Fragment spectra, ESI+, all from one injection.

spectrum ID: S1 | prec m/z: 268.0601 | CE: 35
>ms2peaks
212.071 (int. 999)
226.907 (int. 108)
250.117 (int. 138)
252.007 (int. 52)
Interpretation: Ranked ion formulas (unconfirmed): C15H10NO4+ 0.45. The spectrum may be mixed. Elutes at 21.2 min.

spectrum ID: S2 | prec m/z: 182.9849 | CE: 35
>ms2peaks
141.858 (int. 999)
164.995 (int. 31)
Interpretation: Reads as inorganic or metal-containing ion. Elutes at 21.3 min.

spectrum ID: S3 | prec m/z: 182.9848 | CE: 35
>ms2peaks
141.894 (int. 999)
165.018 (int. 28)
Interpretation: Reads as inorganic or metal-containing ion. A better scan would help confirm this. Elutes at 21.4 min.

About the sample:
Instrument: LTQ-FT (Thermo Fisher Scientific)
Run details: a blank or control run
Dataset: LC-MS analysis of parsley
